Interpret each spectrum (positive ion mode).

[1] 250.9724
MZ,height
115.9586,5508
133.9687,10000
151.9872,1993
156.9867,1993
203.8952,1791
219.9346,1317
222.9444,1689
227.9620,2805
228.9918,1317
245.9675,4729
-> Likely inorganic or metal-containing ion. Estimated probability 0.65. Elutes at 11.4 min.

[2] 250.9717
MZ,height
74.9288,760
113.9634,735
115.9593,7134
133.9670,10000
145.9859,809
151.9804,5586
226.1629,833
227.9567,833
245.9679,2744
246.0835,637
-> Likely inorganic or metal-containing ion. Estimated probability 0.80. Elutes at 11.4 min.

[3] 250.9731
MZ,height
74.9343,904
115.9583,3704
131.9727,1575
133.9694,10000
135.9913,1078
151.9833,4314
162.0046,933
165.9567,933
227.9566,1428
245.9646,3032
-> Likely inorganic or metal-containing ion. Estimated probability 0.80. Elutes at 11.4 min.

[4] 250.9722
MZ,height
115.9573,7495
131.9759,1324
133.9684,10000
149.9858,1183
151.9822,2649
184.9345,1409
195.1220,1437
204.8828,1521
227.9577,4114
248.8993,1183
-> Likely inorganic or metal-containing ion. Estimated probability 0.80. Elutes at 11.4 min.

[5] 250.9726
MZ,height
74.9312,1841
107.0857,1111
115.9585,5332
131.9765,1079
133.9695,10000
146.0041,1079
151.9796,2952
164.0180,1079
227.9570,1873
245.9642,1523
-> Likely inorganic or metal-containing ion. Estimated probability 0.80. Elutes at 11.4 min.

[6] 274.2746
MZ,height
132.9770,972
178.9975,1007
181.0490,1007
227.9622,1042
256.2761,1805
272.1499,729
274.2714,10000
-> Best ion formula, uncertain: C16H36NO2+. This scan alone may not settle the call. Elutes at 11.5 min.

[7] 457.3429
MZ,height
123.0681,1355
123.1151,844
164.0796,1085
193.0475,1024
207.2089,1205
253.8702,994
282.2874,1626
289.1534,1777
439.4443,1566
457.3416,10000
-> Best ion formula, uncertain: C24H51NaO4P+. Another ion of the same compound would help confirm this. Elutes at 11.7 min.

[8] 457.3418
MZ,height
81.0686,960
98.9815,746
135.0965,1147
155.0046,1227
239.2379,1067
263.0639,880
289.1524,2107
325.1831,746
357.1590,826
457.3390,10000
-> Composition C24H51NaO4P+; not identified further. Another ion of the same compound would help confirm this. Elutes at 11.8 min.

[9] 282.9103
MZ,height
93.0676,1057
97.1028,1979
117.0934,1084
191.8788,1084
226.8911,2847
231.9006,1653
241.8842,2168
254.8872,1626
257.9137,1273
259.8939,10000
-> No confident formula. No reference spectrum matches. Elutes at 12.4 min.

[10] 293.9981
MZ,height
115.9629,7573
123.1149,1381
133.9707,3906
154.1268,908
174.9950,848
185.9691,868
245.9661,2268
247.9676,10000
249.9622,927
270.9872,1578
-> Likely inorganic or metal-containing ion. Estimated probability 0.80. Elutes at 12.4 min.

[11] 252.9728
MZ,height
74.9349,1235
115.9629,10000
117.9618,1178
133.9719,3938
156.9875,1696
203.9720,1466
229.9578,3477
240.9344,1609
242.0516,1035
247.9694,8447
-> Likely inorganic or metal-containing ion. Estimated probability 0.80. Elutes at 12.4 min.

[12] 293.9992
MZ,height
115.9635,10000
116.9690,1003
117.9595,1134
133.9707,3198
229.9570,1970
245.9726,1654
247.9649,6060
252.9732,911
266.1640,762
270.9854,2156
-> Likely inorganic or metal-containing ion. Estimated probability 0.80. Elutes at 12.4 min.

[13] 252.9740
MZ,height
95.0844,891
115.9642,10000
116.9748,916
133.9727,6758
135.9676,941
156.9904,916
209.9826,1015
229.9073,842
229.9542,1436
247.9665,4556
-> Likely inorganic or metal-containing ion. Estimated probability 0.80. Elutes at 12.4 min.

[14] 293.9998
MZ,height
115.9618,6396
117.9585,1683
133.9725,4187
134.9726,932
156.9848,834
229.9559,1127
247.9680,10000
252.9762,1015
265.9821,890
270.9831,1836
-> Likely inorganic or metal-containing ion. Estimated probability 0.80. Elutes at 12.4 min.

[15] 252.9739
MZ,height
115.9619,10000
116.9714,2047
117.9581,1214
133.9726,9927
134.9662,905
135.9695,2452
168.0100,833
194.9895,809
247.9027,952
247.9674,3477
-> Likely inorganic or metal-containing ion. Estimated probability 0.80. Elutes at 12.5 min.

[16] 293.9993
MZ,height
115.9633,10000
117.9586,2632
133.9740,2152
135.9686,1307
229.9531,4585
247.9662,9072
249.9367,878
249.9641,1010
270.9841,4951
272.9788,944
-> Likely inorganic or metal-containing ion. Estimated probability 0.80. Elutes at 12.5 min.

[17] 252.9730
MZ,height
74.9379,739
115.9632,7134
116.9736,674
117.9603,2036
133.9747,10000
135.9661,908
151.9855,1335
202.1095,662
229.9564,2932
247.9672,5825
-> Likely inorganic or metal-containing ion. Estimated probability 0.80. Elutes at 12.5 min.

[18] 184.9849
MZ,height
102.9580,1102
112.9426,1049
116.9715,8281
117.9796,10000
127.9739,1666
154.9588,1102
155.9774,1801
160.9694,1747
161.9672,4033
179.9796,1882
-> Likely inorganic or metal-containing ion. Estimated probability 0.80. Elutes at 12.5 min.

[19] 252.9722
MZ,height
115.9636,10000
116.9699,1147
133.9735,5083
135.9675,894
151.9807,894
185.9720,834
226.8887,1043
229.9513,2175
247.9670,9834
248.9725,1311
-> Likely inorganic or metal-containing ion. Estimated probability 0.80. Elutes at 12.5 min.

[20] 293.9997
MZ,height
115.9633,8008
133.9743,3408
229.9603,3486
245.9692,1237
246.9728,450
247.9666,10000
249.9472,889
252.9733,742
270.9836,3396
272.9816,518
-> Likely inorganic or metal-containing ion. Estimated probability 0.80. Elutes at 12.5 min.

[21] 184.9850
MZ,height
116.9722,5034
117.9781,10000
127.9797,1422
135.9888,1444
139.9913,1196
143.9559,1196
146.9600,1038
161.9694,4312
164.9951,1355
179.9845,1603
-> Likely inorganic or metal-containing ion. Estimated probability 0.80. Elutes at 12.5 min.

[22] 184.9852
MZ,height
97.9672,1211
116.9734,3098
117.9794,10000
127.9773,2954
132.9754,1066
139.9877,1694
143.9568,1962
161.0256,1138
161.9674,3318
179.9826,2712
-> Likely inorganic or metal-containing ion. Estimated probability 0.80. Elutes at 12.5 min.

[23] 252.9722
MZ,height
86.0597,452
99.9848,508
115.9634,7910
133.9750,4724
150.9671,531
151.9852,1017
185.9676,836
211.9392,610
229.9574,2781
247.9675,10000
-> Likely inorganic or metal-containing ion. Estimated probability 0.80. Elutes at 12.5 min.

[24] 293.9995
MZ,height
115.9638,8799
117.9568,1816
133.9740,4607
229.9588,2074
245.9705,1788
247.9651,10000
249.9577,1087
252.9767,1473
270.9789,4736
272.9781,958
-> Likely inorganic or metal-containing ion. Estimated probability 0.80. Elutes at 12.5 min.

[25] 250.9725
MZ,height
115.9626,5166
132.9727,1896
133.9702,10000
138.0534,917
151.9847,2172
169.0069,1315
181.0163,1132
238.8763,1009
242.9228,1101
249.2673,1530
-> Likely inorganic or metal-containing ion. Estimated probability 0.65. Elutes at 12.6 min.

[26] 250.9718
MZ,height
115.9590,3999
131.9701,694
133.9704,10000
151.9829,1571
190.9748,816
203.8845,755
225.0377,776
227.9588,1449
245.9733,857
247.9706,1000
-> Likely inorganic or metal-containing ion. Estimated probability 0.80. Elutes at 12.6 min.

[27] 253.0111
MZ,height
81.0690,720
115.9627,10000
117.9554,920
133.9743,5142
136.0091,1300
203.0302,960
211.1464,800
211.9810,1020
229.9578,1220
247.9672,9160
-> Likely inorganic or metal-containing ion. Estimated probability 0.80. Elutes at 12.6 min.

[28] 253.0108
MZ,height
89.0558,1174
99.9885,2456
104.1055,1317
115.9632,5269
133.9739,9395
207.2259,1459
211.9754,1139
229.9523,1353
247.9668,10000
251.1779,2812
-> Likely inorganic or metal-containing ion. Estimated probability 0.65. Elutes at 12.6 min.

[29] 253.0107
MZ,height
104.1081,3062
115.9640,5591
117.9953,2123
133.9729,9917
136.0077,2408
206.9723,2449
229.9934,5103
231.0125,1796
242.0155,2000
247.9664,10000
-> Likely inorganic or metal-containing ion. This scan alone may not settle the call. Estimated probability 0.78. Elutes at 12.6 min.

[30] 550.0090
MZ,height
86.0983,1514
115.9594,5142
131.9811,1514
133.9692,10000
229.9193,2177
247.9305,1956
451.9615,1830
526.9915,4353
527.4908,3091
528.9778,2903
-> Likely inorganic or metal-containing ion. Estimated probability 0.65. Elutes at 12.7 min.

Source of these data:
Organism or sample type: Homo sapiens
MS platform: maXis
Study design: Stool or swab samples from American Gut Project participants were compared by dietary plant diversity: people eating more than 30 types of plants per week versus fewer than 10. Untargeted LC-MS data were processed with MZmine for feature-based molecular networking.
Method: maXis QTOF LC-MS
Title: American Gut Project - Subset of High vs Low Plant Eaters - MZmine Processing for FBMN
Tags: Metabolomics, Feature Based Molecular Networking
